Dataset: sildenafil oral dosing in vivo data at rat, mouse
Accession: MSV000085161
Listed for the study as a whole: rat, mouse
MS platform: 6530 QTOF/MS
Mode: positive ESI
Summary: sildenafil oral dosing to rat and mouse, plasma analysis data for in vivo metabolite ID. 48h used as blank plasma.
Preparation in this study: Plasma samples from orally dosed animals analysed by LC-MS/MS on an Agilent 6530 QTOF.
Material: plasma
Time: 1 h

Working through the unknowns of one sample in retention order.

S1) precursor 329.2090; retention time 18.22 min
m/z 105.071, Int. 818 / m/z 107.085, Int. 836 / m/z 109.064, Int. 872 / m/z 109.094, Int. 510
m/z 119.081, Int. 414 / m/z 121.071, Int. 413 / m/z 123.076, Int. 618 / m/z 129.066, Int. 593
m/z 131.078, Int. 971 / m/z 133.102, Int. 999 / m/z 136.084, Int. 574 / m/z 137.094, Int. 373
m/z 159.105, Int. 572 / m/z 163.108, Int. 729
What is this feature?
By mass alone: 129.066 C5H9N2O2+. No confident formula. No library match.

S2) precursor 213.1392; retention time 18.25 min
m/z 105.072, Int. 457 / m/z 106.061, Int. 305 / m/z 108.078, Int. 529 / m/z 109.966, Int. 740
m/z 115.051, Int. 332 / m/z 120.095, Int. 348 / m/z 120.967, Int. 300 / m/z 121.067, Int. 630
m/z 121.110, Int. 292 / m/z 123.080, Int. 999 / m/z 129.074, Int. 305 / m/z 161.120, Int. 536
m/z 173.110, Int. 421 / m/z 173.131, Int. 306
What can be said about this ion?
No confident formula. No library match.

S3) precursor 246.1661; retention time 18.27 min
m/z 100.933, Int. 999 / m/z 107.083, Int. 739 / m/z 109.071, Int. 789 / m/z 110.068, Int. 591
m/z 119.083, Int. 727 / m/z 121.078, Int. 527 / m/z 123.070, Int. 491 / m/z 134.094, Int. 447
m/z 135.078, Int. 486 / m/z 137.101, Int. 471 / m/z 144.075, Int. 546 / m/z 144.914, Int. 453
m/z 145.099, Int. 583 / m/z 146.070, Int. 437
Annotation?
No confident formula. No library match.

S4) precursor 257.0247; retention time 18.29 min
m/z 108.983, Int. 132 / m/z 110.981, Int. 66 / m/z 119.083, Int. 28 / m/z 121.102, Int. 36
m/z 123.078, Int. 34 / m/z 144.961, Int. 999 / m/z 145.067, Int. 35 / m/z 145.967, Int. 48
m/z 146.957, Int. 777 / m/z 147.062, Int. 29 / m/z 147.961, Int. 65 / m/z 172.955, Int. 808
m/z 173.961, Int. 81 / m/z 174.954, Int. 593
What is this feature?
Reads as inorganic or metal-containing ion. Confidence 0.80.

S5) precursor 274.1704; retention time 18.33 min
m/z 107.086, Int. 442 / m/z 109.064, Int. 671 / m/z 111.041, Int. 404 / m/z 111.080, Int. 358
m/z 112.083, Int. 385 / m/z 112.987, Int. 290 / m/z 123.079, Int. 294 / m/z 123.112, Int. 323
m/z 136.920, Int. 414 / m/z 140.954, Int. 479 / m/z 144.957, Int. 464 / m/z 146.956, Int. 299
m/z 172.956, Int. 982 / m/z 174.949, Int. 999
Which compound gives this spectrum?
No confident formula. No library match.

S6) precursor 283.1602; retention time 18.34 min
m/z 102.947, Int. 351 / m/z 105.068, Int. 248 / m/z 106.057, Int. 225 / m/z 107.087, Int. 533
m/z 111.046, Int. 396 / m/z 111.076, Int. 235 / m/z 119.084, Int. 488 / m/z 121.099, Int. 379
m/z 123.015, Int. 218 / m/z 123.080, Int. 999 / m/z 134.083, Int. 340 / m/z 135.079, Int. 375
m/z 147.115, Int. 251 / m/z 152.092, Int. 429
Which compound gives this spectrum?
No confident formula. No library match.

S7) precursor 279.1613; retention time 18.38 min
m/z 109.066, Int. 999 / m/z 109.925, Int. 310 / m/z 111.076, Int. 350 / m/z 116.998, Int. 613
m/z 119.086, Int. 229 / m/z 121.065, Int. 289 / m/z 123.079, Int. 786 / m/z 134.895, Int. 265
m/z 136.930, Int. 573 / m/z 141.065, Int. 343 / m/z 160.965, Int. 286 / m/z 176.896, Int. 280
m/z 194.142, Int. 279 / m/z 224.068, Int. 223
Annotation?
By mass alone: 119.086 C9H11+. No confident formula. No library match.

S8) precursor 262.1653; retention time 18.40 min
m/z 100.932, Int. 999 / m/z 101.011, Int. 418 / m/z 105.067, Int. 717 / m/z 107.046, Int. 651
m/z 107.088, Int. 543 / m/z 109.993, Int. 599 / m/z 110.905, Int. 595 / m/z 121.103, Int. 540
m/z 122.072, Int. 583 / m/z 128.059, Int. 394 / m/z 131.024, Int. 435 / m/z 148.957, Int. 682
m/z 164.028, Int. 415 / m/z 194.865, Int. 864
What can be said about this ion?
Best ion formula, uncertain: C12H24NO5+. This ion alone may not settle the call. Much of the strong signal is not assigned to this ion.

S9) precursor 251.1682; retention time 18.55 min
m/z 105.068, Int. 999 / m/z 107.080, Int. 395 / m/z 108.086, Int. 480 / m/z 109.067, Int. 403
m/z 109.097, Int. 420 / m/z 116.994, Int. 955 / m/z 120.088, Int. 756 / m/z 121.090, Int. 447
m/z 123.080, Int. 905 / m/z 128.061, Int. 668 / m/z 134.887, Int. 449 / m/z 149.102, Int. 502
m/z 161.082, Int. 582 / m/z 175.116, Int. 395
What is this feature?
No confident formula. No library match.

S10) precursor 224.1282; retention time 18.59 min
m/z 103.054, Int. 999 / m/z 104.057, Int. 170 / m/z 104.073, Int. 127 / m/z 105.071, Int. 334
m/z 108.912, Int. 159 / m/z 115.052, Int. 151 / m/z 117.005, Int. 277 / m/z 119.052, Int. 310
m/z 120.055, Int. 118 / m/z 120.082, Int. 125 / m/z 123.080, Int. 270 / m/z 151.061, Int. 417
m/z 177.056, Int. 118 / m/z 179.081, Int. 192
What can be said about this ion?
Best ion formula, uncertain: C12H18NO3+. Much of the strong signal is not assigned to this ion.

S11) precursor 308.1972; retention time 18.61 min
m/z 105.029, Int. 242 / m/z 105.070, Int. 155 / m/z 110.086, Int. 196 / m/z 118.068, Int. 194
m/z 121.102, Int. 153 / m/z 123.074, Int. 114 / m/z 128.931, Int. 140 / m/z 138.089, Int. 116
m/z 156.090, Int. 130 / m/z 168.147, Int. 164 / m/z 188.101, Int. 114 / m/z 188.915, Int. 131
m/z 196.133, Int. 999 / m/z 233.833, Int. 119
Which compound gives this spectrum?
By mass alone: 105.070 C8H9+. No confident formula. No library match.

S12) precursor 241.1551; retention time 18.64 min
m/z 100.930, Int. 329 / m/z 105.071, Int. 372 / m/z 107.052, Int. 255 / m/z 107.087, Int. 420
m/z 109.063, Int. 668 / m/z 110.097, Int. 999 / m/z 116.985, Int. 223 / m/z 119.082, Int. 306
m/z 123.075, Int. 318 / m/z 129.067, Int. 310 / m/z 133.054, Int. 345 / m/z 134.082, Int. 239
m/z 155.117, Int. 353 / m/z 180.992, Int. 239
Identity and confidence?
The ion is C12H21N2O3+.

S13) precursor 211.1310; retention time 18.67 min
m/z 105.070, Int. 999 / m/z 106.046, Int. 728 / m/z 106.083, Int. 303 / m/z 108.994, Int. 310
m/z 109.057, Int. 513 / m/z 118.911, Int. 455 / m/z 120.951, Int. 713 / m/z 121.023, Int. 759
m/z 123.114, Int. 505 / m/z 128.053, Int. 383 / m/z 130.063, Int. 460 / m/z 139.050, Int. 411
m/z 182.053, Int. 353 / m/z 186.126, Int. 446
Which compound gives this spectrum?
Best ion formula, uncertain: C10H20NaO3+. Much of the strong signal is not assigned to this ion.

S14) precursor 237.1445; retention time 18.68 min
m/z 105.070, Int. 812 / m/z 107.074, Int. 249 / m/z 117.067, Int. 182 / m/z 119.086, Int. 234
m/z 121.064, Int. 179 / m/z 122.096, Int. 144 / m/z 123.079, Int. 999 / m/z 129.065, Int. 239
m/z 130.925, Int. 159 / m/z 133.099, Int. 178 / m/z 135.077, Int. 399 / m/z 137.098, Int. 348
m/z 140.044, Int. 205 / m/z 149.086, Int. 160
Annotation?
No confident formula. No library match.

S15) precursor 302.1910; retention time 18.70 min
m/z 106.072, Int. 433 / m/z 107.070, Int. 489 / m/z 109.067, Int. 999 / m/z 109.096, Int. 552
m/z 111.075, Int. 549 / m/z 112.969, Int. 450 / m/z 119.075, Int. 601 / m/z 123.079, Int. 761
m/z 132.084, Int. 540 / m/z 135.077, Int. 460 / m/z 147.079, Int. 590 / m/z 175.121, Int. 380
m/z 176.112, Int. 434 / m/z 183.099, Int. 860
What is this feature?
By mass alone: 107.070 C4H11O3+. No confident formula. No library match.

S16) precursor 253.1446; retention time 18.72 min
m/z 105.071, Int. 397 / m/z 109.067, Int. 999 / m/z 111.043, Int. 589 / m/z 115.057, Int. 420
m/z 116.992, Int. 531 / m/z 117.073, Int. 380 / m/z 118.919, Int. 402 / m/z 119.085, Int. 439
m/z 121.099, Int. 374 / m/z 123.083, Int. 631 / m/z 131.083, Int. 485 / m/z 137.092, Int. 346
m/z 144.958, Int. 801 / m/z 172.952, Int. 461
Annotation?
No confident formula. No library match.

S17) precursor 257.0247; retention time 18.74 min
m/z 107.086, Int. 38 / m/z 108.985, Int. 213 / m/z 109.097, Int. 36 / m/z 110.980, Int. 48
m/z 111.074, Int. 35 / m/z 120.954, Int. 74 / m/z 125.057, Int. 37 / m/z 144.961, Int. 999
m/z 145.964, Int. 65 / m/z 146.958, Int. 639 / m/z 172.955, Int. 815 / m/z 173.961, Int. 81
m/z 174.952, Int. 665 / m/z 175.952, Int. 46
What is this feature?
Reads as inorganic or metal-containing ion. Confidence 0.80.

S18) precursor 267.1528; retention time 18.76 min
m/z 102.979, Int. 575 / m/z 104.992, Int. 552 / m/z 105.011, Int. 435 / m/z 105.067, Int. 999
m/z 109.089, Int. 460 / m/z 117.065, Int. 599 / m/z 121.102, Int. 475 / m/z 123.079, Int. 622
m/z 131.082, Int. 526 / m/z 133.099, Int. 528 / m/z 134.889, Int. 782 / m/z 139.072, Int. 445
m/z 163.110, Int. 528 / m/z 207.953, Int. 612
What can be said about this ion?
By mass alone: 117.065 C4H9N2O2+. No confident formula. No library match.

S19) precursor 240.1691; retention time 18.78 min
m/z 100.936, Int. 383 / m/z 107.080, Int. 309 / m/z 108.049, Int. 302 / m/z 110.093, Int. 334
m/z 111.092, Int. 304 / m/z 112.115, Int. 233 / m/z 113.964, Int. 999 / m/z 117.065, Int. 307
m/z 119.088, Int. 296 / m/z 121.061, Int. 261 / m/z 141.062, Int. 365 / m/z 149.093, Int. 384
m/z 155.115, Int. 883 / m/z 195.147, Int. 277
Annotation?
Precursor loses CH3NO to 195.147. No confident formula. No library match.

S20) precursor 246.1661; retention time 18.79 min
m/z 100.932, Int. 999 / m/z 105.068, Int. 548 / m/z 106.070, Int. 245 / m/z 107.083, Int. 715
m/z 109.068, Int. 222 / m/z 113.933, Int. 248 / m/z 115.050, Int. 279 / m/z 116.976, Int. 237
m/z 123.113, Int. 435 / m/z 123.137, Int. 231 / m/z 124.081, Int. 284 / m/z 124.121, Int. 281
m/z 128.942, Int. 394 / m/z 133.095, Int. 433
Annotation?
No confident formula. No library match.

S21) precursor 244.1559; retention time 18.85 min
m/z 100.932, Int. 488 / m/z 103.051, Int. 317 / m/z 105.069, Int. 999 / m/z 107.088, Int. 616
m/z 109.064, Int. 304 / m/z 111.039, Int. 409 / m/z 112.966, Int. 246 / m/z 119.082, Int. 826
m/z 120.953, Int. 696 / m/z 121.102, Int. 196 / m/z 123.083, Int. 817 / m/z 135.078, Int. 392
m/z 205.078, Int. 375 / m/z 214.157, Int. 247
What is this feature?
By mass alone: 121.102 C9H13+. No confident formula. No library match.

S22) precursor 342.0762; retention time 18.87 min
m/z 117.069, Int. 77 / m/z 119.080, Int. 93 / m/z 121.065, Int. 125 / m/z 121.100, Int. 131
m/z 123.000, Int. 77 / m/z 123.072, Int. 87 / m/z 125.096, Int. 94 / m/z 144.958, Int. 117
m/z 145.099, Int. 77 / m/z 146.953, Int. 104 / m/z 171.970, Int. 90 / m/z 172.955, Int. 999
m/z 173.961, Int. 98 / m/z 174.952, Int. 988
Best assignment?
By mass alone: 125.096 C8H13O+, 121.065 C8H9O+. No confident formula. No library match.

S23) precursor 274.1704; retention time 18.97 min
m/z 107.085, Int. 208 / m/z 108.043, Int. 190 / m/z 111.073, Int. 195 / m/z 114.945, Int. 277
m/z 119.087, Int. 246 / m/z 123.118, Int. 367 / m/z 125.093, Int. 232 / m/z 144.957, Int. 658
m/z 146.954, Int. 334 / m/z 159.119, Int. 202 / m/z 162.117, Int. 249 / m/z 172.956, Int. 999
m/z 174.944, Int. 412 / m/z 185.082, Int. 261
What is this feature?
No confident formula. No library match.

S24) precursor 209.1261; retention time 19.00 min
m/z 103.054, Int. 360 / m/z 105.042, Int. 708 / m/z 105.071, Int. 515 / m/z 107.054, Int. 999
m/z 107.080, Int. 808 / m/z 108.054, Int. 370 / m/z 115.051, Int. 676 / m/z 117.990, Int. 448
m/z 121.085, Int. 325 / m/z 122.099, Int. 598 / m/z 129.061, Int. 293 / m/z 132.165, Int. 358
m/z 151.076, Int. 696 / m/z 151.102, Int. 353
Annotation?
No confident formula. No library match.

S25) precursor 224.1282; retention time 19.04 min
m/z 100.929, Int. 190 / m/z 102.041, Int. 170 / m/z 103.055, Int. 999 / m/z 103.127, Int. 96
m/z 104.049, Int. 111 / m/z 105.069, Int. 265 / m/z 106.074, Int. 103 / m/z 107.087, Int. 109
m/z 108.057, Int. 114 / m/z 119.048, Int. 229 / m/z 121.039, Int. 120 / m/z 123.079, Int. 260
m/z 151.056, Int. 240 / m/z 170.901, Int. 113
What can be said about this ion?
Best ion formula, uncertain: C12H18NO3+.

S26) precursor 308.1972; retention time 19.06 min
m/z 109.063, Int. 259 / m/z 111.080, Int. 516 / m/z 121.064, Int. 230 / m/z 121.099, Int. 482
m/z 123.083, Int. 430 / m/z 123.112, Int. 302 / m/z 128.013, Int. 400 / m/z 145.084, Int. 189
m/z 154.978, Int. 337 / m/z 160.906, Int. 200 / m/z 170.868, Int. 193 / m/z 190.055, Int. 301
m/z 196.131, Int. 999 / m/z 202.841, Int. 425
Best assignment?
By mass alone: 121.064 C8H9O+. No confident formula. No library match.

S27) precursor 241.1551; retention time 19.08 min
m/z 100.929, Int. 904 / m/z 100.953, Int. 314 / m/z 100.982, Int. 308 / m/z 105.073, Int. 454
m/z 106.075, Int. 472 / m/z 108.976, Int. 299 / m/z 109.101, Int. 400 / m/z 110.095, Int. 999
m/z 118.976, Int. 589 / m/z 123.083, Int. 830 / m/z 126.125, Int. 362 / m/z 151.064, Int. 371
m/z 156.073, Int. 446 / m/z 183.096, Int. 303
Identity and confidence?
Best ion formula, uncertain: C12H21N2O3+. Much of the strong signal is not assigned to this ion.

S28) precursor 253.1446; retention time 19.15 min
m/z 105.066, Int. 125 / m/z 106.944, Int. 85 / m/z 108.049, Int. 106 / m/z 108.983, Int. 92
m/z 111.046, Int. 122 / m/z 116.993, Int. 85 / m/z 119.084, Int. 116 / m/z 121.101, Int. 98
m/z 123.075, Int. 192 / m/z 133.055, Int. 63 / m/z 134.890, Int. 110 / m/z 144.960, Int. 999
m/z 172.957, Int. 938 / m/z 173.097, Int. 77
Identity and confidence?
By mass alone: 121.101 C9H13+, 105.066 C3H9N2O2+. No confident formula. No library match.

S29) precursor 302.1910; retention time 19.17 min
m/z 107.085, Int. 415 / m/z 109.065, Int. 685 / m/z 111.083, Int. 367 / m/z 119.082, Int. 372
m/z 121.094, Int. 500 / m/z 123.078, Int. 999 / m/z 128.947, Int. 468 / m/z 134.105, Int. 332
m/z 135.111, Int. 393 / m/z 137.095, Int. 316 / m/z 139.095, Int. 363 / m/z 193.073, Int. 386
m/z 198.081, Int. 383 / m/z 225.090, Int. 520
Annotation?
By mass alone: 119.082 C4H11N2O2+, 109.065 C7H9O+. No confident formula. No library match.
